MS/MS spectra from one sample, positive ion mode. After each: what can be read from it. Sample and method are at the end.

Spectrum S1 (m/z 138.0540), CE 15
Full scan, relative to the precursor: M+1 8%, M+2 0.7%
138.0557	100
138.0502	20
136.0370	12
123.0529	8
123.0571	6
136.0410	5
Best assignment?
Ion formula C7H8NO2+; adduct and structure open. This scan alone may not settle the call. RT = 45 s

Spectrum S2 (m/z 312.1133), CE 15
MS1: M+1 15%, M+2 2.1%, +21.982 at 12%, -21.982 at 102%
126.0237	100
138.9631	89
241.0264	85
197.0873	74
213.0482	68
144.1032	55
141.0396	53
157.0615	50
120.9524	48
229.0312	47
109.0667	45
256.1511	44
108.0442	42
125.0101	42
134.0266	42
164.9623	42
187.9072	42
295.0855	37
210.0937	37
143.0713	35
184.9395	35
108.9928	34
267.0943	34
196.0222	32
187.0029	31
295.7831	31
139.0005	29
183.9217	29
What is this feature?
Neutral losses: NH3 to 295.0855, CH3NO to 267.0943. Small ions: 144.1032 C7H14NO2+. RT = 57 s

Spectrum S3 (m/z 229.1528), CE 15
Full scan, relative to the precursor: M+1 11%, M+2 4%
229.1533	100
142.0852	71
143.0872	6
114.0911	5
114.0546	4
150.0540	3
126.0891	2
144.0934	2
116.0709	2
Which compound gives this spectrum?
[M]+ of C11H21N2O3; best candidate, uncertain: Tmap, CC(C(=O)N1CCCC1C(=O)[O-])[N+](C)(C)C. RT = 63 s.
Candidates, with the chance of each: 66% Tmap, CC(C(=O)N1CCCC1C(=O)[O-])[N+](C)(C)C as [M]+; 3% C[N+](C)(C)CCC(=O)N1CCCC1C(=O)O as [M]+ (in silico); 31% other
Peak assignments: 229.1533 precursor; 142.0852 C7H12NO2+ (C4H9NO lost); 114.0911 C6H12NO+ (C5H9NO2 lost); 114.0546 C5H8NO2+ (C6H13NO lost)

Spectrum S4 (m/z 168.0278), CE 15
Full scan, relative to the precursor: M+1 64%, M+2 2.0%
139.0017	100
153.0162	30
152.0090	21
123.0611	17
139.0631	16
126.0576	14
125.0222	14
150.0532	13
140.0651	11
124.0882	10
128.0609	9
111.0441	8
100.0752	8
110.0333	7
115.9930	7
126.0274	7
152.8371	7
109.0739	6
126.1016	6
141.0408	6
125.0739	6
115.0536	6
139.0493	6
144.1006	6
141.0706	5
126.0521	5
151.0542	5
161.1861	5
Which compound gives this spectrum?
Neutral losses: HNCO to 125.0222. RT = 65 s

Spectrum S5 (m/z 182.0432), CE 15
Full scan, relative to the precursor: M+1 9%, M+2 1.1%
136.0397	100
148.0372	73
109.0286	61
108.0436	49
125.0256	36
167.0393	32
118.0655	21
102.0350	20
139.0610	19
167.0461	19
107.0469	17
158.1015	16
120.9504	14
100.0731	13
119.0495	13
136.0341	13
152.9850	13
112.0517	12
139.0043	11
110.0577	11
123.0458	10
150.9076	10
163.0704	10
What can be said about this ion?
Neutral losses: C2H2O3 to 108.0436. RT = 81 s

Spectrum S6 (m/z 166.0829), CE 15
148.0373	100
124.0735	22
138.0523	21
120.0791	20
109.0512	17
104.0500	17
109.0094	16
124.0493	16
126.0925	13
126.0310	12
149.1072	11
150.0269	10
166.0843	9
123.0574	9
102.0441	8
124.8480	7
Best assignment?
Not annotated. The spectrum may be mixed. RT = 90 s

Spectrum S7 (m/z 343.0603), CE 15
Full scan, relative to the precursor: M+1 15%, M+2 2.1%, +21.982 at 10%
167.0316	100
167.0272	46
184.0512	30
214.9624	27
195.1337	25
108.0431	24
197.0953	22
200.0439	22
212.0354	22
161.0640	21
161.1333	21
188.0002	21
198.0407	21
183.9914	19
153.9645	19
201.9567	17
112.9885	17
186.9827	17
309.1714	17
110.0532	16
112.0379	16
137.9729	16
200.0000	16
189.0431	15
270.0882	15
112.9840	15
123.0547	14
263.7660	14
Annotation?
Neutral losses: C6H8O6 to 167.0272. RT = 92 s

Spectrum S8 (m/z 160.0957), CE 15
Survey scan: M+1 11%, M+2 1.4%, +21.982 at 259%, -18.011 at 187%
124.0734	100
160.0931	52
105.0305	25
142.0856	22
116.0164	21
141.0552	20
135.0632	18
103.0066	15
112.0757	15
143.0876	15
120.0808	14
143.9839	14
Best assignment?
Neutral losses: H2O to 142.0856. RT = 93 s

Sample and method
MS platform: Waters SYNAPT G2-S
